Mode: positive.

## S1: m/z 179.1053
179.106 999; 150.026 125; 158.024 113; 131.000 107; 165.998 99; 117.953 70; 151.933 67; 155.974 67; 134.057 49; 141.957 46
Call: Best ion formula, uncertain: C11H15O2+. This scan alone may not settle the call. RT 5.2 min.

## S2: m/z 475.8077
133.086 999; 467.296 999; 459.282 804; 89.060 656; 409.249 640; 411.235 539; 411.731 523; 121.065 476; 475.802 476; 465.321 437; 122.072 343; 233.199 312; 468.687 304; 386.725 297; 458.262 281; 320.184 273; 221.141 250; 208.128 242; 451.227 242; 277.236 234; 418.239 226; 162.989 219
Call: Fragments with one fitting formula: 89.060 C4H9O2+. Often a marker: 89.060 (polyethylene glycol unit); isomers are possible. No formula scored well. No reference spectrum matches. RT 13.6 min.

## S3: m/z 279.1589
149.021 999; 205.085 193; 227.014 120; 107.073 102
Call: [M+H]+ of C16H22O4; a weak lead is Dibutyl phthalate, CCCCOC(=O)c1ccccc1C(=O)OCCCC or something close to it. Class: Benzene and substituted derivatives. RT 7.8 min.
Ranked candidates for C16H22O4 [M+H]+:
- Dibutyl phthalate, CCCCOC(=O)c1ccccc1C(=O)OCCCC, p=0.32
- Diisobutyl phthalate, CC(C)COC(=O)c1ccccc1C(=O)OCC(C)C, p=0.05
- Octyl hydrogen phthalate, CCCCCCCCOC(=O)c1ccccc1C(=O)O, p=0.05
- Butyl isobutyl phthalate, CCCCOC(=O)c1ccccc1C(=O)OCC(C)C, p=0.04
- other, p=0.54
Assigned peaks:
- 205.085 C12H13O3+
- 149.021 C8H5O3+

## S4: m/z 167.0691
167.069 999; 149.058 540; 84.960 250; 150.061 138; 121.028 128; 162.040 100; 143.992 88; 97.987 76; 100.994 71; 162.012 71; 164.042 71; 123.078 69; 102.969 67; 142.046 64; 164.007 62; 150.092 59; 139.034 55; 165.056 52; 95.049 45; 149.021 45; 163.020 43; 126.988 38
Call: Best ion formula, uncertain: C9H11O3+. This scan alone may not settle the call. RT 6.0 min.

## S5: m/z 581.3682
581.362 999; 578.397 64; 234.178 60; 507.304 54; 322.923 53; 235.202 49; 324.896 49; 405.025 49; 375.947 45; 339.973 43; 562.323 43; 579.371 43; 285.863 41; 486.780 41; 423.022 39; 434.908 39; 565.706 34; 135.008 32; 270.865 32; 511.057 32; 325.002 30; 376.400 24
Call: Ion formula C30H54NaO9+; adduct and structure open. This ion alone may not settle the call. RT 7.4 min.

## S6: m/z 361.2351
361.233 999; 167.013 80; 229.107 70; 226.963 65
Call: Ion formula C20H34NaO4+; adduct and structure open. This ion alone may not settle the call. RT 12.1 min.

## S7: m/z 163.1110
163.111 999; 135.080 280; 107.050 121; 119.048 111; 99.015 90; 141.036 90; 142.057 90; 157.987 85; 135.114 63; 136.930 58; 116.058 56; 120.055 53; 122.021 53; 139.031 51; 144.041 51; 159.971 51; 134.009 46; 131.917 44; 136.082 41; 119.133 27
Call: Ion formula C11H15O+; adduct and structure open. This scan alone may not settle the call. RT 4.2 min.

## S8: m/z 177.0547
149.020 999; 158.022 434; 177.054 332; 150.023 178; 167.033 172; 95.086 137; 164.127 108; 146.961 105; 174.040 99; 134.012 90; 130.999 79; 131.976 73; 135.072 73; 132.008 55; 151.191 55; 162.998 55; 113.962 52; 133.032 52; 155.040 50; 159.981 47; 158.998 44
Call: Ion formula C10H9O3+; adduct and structure open. This scan alone may not settle the call. Some main peaks are unassigned, so the spectrum may be mixed. RT 5.1 min.

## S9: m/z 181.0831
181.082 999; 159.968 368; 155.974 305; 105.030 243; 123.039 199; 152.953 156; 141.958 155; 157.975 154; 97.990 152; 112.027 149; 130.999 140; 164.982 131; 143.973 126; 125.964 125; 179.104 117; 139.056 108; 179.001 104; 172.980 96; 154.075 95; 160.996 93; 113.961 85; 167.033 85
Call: Likely inorganic or metal-containing ion. This scan alone may not settle the call. RT 0.3 min.

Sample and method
Instrument: maXis 4G
Study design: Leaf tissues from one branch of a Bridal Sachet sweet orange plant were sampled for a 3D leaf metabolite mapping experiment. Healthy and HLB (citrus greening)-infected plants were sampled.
Run type: blank
Title: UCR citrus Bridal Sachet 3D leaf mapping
Keywords: citrus, orange, HLB, greening, leaf
